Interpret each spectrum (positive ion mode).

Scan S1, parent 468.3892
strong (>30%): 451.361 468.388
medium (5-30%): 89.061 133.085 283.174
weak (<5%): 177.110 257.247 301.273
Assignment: Tentatively Hexaethylene glycol monododecyl ether, CCCCCCCCCCCCOCCOCCOCCOCCOCCOCCO or a related isomer (C24H50O7, [M+NH4]+). Class: Organooxygen compounds. (p = 0.69). Observed at 1.8 min.
Ranked candidates for C24H50O7 [M+NH4]+: Hexaethylene glycol monododecyl ether, CCCCCCCCCCCCOCCOCCOCCOCCOCCOCCO 0.69; something else 0.31
Peaks: 257.247 = C16H33O2+; 283.174 = C12H27O7+ (C12H27N lost); 451.361 = C24H51O7+ (NH3 lost); 468.388 = C24H54NO7+ (precursor)

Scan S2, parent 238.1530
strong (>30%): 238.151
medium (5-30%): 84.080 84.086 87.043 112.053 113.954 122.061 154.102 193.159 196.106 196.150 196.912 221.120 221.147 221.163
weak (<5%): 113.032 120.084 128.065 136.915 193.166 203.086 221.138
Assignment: Precursor loses C3H6 to 196.106. By mass alone: 87.043 C4H7O2+, 84.080 C5H10N+. Observed at 4.4 min.

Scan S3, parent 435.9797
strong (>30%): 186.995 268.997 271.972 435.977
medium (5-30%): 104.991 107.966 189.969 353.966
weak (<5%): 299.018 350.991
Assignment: Likely salt cluster ion: C8H12NO11Na6+. (p = 0.70). Observed at 0.4 min.

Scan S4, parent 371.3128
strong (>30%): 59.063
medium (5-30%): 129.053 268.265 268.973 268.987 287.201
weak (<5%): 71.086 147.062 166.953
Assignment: Ion formula C22H43O4+; adduct and structure open. A better scan would help confirm this. Observed at 2.5 min.

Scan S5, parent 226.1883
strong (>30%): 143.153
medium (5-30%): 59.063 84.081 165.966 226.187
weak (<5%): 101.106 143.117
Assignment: Candidate ion formulas, none certain: C12H24N3O+ (63% of fragment height). By mass alone: 143.153 C8H19N2+. Observed at 4.6 min.

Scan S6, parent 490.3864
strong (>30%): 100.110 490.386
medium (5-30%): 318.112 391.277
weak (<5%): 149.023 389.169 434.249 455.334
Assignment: Candidate ion formulas, none certain: C30H52NO4+ (56% of fragment height). By mass alone: 100.110 C6H14N+. Observed at 4.5 min.

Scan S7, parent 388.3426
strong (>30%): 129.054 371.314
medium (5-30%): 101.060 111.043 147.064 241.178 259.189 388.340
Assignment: [M+NH4]+ of C22H42O4, probably Di(2-ethylhexyl) adipate, CCCCC(CC)COC(=O)CCCCC(=O)OCC(CC)CCCC. (p = 0.85). Observed at 3.4 min.
Ranked candidates for C22H42O4 [M+NH4]+: Di(2-ethylhexyl) adipate, CCCCC(CC)COC(=O)CCCCC(=O)OCC(CC)CCCC 0.85; Dioctyl adipate, CCCCCCCCOC(=O)CCCCC(=O)OCCCCCCCC 0.07; something else 0.08
Peaks: 101.060 = C5H9O2+; 111.043 = C6H7O2+; 129.054 = C6H9O3+; 147.064 = C6H11O4+; 259.189 = C14H27O4+ (piece *OC(=O)CCCCC(=O)OCC(CC)CCCC); 371.314 = C22H43O4+ (NH3 lost); 388.340 = C22H46NO4+ (precursor)

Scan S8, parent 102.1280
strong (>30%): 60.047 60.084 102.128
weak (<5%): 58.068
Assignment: Ion formula probably C6H16N+. Observed at 4.5 min.

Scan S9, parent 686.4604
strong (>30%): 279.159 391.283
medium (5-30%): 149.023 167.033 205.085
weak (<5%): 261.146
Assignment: Ion formula probably C40H64NO8+. Another ion of the same compound would help confirm this. (p = 0.74). Observed at 3.8 min.
Peaks: 149.023 = C8H5O3+; 167.033 = C8H7O4+; 205.085 = C12H13O3+; 279.159 = C16H23O4+; 391.283 = C24H39O4+

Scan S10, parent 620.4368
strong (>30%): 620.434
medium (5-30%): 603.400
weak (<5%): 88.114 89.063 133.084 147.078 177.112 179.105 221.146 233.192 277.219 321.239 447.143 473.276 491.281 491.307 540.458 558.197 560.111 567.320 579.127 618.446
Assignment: Ion formula C32H62NO10+; adduct and structure open. Observed at 1.2 min.

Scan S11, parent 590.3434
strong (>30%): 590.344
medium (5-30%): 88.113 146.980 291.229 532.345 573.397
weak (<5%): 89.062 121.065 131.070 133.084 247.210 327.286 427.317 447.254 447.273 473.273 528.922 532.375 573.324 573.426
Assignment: Ion formula probably C27H54NNaO9P+. Another ion of the same compound would help confirm this. Observed at 1.7 min.

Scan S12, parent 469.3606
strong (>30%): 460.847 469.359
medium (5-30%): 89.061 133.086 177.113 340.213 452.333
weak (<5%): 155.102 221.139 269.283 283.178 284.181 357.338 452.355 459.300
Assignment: Precursor loses NH3 to 452.333. By mass alone: 89.061 C4H9O2+. Observed at 3.0 min.

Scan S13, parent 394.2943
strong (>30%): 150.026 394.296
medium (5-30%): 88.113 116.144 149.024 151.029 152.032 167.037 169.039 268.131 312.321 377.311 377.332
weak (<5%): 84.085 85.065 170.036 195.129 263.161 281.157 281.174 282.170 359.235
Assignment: By mass alone: 116.144 C7H18N+, 88.113 C5H14N+. Observed at 5.2 min.

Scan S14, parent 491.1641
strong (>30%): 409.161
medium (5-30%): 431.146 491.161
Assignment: Candidate ion formulas, none certain: C23H27N2O10+ (77% of fragment height). Observed at 0.5 min.

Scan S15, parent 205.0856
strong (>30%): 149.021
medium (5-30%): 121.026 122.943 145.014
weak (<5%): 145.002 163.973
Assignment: [M+H-H2O]+ of C12H14O4; probably Monobutyl phthalate, CCCCOC(=O)c1ccccc1C(=O)O or a near isomer. (p = 0.81). Observed at 1.3 min.
Ranked candidates for C12H14O4 [M+H-H2O]+: Monobutyl phthalate, CCCCOC(=O)c1ccccc1C(=O)O 0.39; something else 0.61
Peaks: 149.021 = C8H5O3+ (C4H8 lost)

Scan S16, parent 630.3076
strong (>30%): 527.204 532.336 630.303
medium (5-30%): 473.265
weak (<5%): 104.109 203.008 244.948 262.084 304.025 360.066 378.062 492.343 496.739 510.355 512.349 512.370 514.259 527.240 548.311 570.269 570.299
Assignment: Candidate ion formulas, none certain: C34H48NO8S+ (90% of fragment height). Precursor loses H3PO4 to 532.336. Observed at 1.9 min.

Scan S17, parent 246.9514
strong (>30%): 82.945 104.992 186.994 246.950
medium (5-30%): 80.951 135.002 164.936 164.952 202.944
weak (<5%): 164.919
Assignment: Reads as metal adduct ion. (p = 0.53). Observed at 0.4 min.

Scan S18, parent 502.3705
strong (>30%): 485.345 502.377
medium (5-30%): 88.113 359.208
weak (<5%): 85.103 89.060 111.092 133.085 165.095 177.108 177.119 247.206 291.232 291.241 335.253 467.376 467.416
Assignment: Tentatively CCCCCCC(C)(C)c1ccc(OCCOCCOCCOCCOCCOCCO)cc1 or a related isomer (C27H48O7, [M+NH4]+). (p = 0.52). Observed at 5.3 min.
Ranked candidates for C27H48O7 [M+NH4]+: CCCCCCC(C)(C)c1ccc(OCCOCCOCCOCCOCCOCCO)cc1 0.23; CCCCCCCCCc1ccc(OCCOCCOCCOCCOCCOCCO)cc1 0.19; something else 0.58
Peaks: 85.103 = C6H13+; 247.206 = C17H27O+; 359.208 = C18H31O7+ (C9H21N lost); 485.345 = C27H49O7+ (NH3 lost); 502.377 = C27H52NO7+ (precursor)

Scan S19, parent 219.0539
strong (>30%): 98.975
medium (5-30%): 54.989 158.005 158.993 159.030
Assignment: Reads as metal adduct ion. (p = 0.60). Observed at 4.7 min.

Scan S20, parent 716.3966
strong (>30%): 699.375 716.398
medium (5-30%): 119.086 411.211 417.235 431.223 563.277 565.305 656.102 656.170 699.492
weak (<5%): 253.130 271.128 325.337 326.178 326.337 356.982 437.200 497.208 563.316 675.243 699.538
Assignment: Candidate ion formulas, none certain: C39H58NO11+ (72% of fragment height). Precursor loses NH3 to 699.375. Observed at 4.2 min.

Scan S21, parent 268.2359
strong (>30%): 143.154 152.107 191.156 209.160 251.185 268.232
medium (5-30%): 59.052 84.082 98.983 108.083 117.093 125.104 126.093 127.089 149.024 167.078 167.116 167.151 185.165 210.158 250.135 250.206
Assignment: By mass alone: 143.154 C8H19N2+. Observed at 2.3 min.

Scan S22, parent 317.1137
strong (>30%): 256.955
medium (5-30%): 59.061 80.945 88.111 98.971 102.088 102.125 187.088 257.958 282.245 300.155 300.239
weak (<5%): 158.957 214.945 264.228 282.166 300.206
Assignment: By mass alone: 88.111 C5H14N+, 59.061 C2H7N2+. Observed at 0.4 min.

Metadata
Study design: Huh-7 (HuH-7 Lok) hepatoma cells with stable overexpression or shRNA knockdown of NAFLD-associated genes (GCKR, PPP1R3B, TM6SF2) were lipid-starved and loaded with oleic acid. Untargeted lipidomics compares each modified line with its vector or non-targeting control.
Sample metadata: material: lipid standard mixture; run type: standard; method: positive mode QTOF lipidomics
Project: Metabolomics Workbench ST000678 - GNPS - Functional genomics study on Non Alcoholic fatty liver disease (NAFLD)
